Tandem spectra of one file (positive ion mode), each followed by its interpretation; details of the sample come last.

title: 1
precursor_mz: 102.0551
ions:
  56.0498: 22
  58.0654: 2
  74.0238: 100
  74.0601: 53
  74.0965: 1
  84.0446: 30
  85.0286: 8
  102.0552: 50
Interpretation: [M+H]+ of C4H7NO2, probably Homoserine lactone, NC1CCOC1=O. Class: Carboxylic acids and derivatives. tR 277 s.
Fragment ions: 56.0498 C3H6N+ (loss of CH2O2) | 74.0238 C2H4NO2+ (loss of C2H4) | 74.0601 C3H8NO+ (loss of CO) | 84.0446 C4H6NO+ (loss of H2O) | 85.0286 C4H5O2+ (loss of NH3) | 102.0552 C4H8NO2+ (precursor)
Ranked candidates for C4H7NO2 [M+H]+: Homoserine lactone, NC1CCOC1=O (0.76) | other (0.24)

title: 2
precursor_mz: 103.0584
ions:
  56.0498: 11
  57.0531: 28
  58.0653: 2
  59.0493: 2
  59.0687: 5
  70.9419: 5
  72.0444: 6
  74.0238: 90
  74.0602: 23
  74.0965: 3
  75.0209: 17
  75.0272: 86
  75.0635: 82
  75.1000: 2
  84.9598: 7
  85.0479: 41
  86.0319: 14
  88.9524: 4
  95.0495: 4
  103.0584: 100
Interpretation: The ion is C4H8NO2+. What was isolated is the M+1 isotope of that ion. tR 278 s.

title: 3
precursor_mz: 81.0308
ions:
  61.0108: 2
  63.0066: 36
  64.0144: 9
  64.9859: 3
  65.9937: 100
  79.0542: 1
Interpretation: Ion formula probably C3H6NaO+. Another ion of the same compound would help confirm this. tR 280 s.

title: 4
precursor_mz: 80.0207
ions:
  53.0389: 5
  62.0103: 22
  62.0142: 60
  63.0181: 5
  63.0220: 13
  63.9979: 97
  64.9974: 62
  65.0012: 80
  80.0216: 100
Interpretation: Neutral losses: H2O to 62.0103. tR 306 s.

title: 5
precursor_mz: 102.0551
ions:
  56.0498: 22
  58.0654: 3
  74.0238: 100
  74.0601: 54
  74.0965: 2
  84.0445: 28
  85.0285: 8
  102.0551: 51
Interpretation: [M+H]+ of C4H7NO2, probably Homoserine lactone, NC1CCOC1=O. Class: Carboxylic acids and derivatives. tR 319 s.
Fragment ions: 56.0498 C3H6N+ (loss of CH2O2) | 74.0238 C2H4NO2+ (loss of C2H4) | 74.0601 C3H8NO+ (loss of CO) | 84.0445 C4H6NO+ (loss of H2O) | 85.0285 C4H5O2+ (loss of NH3) | 102.0551 C4H8NO2+ (precursor)
Ranked candidates for C4H7NO2 [M+H]+: Homoserine lactone, NC1CCOC1=O (0.76) | other (0.24)

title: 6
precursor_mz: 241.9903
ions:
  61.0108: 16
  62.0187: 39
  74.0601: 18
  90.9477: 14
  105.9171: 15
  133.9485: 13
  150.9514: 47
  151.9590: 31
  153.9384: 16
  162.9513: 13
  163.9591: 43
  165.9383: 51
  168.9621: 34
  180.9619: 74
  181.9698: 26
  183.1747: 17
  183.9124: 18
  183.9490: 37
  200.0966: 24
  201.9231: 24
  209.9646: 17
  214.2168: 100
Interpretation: Reads as inorganic or metal-containing ion. tR 348 s.

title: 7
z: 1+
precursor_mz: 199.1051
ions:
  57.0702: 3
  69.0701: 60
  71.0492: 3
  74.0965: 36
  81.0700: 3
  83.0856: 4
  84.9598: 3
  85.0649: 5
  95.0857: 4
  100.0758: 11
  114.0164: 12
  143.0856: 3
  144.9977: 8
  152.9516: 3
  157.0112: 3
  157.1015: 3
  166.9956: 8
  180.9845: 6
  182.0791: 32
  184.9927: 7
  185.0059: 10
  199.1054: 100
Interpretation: Neutral losses: NH3 to 182.0791. Small ions: 100.0758 C5H10NO+, 85.0649 C5H9O+, 74.0965 C4H12N+, 69.0701 C5H9+. Ranked ion formulas (unconfirmed): C7H16N2NaO3+ 0.31. tR 375 s.

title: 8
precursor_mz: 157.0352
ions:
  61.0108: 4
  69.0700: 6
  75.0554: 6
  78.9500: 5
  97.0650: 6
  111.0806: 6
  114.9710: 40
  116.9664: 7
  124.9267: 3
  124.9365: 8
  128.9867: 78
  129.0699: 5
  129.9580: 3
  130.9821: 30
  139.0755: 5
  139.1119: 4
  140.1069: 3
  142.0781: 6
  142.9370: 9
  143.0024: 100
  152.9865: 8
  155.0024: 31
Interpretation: Ion formula probably C4H13O2S2+. Another ion of the same compound would help confirm this. tR 382 s.

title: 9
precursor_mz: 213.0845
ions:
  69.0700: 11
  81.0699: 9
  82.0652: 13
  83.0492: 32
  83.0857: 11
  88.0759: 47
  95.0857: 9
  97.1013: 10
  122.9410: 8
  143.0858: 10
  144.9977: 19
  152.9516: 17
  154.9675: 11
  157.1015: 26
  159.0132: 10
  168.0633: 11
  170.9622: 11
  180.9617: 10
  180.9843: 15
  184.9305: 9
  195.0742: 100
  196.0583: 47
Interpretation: Ion formula probably C7H14N2NaO4+. Class: Carboxylic acids and derivatives. tR 398 s.
Fragment ions: 69.0700 C5H9+ | 81.0699 C6H9+ | 82.0652 C5H8N+ | 83.0492 C5H7O+ | 83.0857 C6H11+ | 88.0759 C4H10NO+ | 95.0857 C7H11+ | 97.1013 C7H13+ | 168.0633 C6H11NNaO3+ (loss of CH3NO) | 195.0742 C7H12N2NaO3+ (loss of H2O) | 196.0583 C7H11NNaO4+ (loss of NH3)
Ranked candidates for C7H14N2O4 [M+Na]+: 2,6-diaminopimelic acid, NC(CCCC(N)C(=O)O)C(=O)O (0.10) | other (0.90)

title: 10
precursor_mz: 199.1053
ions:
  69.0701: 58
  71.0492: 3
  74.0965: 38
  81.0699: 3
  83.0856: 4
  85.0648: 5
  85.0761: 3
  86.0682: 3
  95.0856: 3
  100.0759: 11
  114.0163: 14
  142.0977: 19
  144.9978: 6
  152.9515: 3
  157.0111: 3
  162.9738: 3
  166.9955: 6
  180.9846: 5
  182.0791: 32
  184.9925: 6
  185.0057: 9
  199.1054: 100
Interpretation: Neutral losses: NH3 to 182.0791. Small ions: 142.0977 C6H12N3O+, 100.0759 C5H10NO+, 85.0761 C4H9N2+, 85.0648 C5H9O+, 74.0965 C4H12N+, 71.0492 C4H7O+, 69.0701 C5H9+. Ranked ion formulas (unconfirmed): C7H16N2NaO3+ 0.49. tR 408 s.

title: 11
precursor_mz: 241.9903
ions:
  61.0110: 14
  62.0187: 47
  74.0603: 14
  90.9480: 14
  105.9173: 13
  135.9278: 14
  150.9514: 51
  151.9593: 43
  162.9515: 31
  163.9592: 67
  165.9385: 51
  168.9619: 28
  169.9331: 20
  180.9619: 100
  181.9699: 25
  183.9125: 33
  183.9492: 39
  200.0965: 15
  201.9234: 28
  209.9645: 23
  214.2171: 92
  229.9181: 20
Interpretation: Reads as inorganic or metal-containing ion. tR 412 s.

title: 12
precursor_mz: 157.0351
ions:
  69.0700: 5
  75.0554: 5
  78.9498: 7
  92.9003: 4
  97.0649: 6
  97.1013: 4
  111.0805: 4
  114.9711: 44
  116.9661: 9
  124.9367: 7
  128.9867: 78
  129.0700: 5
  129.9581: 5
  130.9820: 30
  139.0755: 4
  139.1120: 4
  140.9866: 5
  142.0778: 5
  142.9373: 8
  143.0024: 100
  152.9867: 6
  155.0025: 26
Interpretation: Ion formula probably C4H13O2S2+. Another ion of the same compound would help confirm this. tR 425 s.

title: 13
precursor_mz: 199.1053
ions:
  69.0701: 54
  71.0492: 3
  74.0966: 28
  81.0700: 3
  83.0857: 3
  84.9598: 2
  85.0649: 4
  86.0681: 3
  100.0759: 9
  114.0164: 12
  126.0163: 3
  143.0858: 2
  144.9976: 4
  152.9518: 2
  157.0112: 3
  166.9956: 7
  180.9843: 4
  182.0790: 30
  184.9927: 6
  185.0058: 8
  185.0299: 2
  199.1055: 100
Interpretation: Neutral losses: NH3 to 182.0790. Small ions: 100.0759 C5H10NO+, 85.0649 C5H9O+, 74.0966 C4H12N+, 71.0492 C4H7O+, 69.0701 C5H9+. Ranked ion formulas (unconfirmed): C7H16N2NaO3+ 0.48. tR 457 s.

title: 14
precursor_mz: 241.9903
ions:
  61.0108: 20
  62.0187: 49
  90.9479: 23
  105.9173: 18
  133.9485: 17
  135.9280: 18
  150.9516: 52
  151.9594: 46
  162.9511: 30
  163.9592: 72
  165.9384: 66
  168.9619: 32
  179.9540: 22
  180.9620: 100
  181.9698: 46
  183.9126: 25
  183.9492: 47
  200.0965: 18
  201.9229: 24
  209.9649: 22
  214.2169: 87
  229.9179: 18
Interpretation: Reads as inorganic or metal-containing ion. tR 462 s.

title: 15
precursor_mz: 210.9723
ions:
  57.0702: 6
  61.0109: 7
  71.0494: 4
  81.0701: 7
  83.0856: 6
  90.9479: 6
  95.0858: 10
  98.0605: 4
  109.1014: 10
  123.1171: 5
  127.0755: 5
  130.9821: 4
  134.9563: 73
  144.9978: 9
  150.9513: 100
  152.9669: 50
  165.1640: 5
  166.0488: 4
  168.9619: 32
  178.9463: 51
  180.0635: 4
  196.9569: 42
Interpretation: Reads as inorganic or metal-containing ion. tR 463 s.

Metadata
Instrument: Q Exactive HF
Study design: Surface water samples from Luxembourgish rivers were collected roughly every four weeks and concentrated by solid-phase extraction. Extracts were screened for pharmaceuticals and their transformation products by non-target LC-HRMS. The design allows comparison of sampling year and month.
Material: river surface water
Extract: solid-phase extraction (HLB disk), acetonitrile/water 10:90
Method: LC-HRMS Q Exactive HF, positive mode
Setting: river, Luxembourg monitoring
Title: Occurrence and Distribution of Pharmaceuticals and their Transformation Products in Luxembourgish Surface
